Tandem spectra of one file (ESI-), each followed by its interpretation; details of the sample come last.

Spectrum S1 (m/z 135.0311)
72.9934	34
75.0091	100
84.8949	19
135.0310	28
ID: Tentative composition C5H3N4O-. Retention time: 13.6 min. Energy setting: 53.

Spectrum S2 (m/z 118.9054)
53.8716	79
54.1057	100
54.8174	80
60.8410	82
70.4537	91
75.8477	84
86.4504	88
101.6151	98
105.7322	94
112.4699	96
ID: Likely inorganic or metal-containing ion. A better scan would help confirm this. (p = 0.78). Retention time: 13.1 min. Energy setting: 53.

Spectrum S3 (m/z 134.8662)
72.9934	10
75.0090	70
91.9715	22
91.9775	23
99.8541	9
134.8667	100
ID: No formula scored well. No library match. The spectrum may be mixed. Retention time: 13.7 min. Energy setting: 53.

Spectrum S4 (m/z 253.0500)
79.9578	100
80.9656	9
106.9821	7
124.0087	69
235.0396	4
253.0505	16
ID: Neutral losses: C5H7NO3 to 124.0087. [M-H]- of C7H14N2O6S, probably Glutaurine, NC(CCC(=O)NCCS(=O)(=O)O)C(=O)O. Class: Carboxylic acids and derivatives. (p = 0.81). Retention time: 13.3 min. Energy setting: 53.
Structure candidates for C7H14N2O6S [M-H]-, most likely first: Glutaurine, NC(CCC(=O)NCCS(=O)(=O)O)C(=O)O 81%; something else 19%

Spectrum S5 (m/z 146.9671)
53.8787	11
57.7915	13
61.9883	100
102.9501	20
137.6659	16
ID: Likely inorganic or metal-containing ion. A better scan would help confirm this. (p = 0.78) The spectrum may be mixed. Retention time: 13.1 min. Energy setting: 53.

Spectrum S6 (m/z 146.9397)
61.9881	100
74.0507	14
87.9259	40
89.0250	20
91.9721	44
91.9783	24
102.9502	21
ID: Likely inorganic or metal-containing ion. (p = 0.80). Retention time: 13.6 min. Energy setting: 53.

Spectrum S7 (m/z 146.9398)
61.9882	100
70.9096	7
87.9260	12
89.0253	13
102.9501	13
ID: Likely inorganic or metal-containing ion. A better scan would help confirm this. (p = 0.78) The spectrum may be mixed. Retention time: 13.2 min. Energy setting: 53.

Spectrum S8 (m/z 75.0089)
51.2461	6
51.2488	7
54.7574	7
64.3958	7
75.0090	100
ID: Ion formula C2H3O3-; adduct and structure open. A better scan would help confirm this. Retention time: 13.4 min. Energy setting: 53.

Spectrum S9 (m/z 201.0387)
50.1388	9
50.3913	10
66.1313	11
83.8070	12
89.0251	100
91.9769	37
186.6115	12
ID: Tentative composition C7H6N4NaO2-. This ion alone may not settle the call. (p = 0.67). Retention time: 13.7 min. Energy setting: 53.

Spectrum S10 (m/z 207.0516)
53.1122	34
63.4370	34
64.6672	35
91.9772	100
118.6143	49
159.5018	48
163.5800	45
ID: Tentative composition C7H11O7-. A better scan would help confirm this. Some main peaks are unassigned, so the spectrum may be mixed. Retention time: 13.5 min. Energy setting: 53.

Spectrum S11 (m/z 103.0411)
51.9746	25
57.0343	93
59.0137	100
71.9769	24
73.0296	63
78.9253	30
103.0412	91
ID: No formula scored well. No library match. Retention time: 13.4 min. Energy setting: 53.

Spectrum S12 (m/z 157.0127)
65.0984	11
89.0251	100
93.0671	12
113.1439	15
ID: Tentative composition C5H2N4NaO-. This ion alone may not settle the call. Some main peaks are unassigned, so the spectrum may be mixed. Retention time: 13.6 min. Energy setting: 53.

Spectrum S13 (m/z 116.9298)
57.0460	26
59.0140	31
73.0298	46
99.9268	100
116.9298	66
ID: Likely inorganic or metal-containing ion. A better scan would help confirm this. (p = 0.78) The spectrum may be mixed. Retention time: 13.5 min. Energy setting: 53.

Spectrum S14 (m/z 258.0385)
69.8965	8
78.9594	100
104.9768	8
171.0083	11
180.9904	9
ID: Tentative composition C6H13NO8P-. (p = 0.52). Retention time: 13.7 min. Energy setting: 53.
Structure candidates for C6H14NO8P [M-H]-, most likely first: Glucosamine-1P, NC1C(OP(=O)(O)O)OC(CO)C(O)C1O 30%; glycero-3-phosphoserine, NC(COP(=O)(O)OCC(O)CO)C(=O)O 4%; something else 66%

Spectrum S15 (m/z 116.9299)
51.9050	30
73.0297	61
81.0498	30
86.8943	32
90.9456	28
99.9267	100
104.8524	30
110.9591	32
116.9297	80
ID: Likely inorganic or metal-containing ion. (p = 0.65) The spectrum may be mixed. Retention time: 13.2 min. Energy setting: 53.

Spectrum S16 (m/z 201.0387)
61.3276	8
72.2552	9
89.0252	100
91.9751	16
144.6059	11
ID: Tentative composition C7H6N4NaO2-. This ion alone may not settle the call. (p = 0.87). Retention time: 13.3 min. Energy setting: 53.

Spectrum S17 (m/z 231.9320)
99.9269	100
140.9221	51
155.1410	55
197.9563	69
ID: Likely inorganic or metal-containing ion. (p = 0.65). Retention time: 13.2 min. Energy setting: 53.

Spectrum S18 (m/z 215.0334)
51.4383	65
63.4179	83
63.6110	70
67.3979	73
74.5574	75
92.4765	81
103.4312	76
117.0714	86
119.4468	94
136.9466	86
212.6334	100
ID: Tentative composition C7H8ClN4O2-. This ion alone may not settle the call. Some main peaks are unassigned, so the spectrum may be mixed. Retention time: 13.3 min. Energy setting: 53.

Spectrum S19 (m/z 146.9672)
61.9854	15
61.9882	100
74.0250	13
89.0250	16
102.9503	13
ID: No formula scored well. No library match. The spectrum may be mixed. Retention time: 13.5 min. Energy setting: 53.

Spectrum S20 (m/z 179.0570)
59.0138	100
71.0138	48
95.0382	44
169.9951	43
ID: Tentative composition C7H7N4O2-. (p = 0.86). Retention time: 13.4 min. Energy setting: 53.

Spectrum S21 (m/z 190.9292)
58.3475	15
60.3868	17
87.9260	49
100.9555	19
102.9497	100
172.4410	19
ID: Likely inorganic or metal-containing ion. A better scan would help confirm this. (p = 0.78). Retention time: 13.1 min. Energy setting: 53.

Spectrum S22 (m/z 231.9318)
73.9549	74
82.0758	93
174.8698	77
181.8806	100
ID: Likely inorganic or metal-containing ion. (p = 0.65). Retention time: 13.6 min. Energy setting: 53.

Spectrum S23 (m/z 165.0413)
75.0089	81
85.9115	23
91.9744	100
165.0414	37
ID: Tentative composition C6H5N4O2-. Some main peaks are unassigned, so the spectrum may be mixed. Retention time: 13.4 min. Energy setting: 53.

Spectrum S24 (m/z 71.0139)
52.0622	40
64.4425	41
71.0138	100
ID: Tentative composition C3H3O2-. May be an in-source fragment. Retention time: 13.7 min. Energy setting: 53.

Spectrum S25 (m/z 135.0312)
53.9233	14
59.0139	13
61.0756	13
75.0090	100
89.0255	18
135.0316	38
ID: Neutral losses: CH2O2 to 89.0255. No formula scored well. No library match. Retention time: 13.3 min. Energy setting: 53.

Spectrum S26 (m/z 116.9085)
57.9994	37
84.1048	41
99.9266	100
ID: Likely inorganic or metal-containing ion. A better scan would help confirm this. (p = 0.78) The spectrum may be mixed. Retention time: 13.5 min. Energy setting: 53.

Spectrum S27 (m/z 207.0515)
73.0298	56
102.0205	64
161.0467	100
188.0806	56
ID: Neutral losses: CH2O2 to 161.0467. Tentative composition C7H11O7-. A better scan would help confirm this. (p = 0.64). Retention time: 13.1 min. Energy setting: 53.

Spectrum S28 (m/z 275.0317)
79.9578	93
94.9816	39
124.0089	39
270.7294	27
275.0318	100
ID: Tentatively Glutaurine, NC(CCC(=O)NCCS(=O)(=O)O)C(=O)O (C7H14N2O6S, [M+Na-2H]-). This ion alone may not settle the call. (p = 0.65). Retention time: 13.3 min. Energy setting: 53.

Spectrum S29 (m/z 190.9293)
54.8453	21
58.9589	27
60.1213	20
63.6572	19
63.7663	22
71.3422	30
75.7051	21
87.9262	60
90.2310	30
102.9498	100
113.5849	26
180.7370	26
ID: Likely inorganic or metal-containing ion. A better scan would help confirm this. (p = 0.78). Retention time: 13.5 min. Energy setting: 53.

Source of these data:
Source: Rattus norvegicus
Mass spectrometer: Thermo Q Exactive Orbitrap
Time: 3 weeks treatment
Dose: 15 mg/kg/day
Material: serum
Health: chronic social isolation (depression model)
Treatment: fluoxetine
Sample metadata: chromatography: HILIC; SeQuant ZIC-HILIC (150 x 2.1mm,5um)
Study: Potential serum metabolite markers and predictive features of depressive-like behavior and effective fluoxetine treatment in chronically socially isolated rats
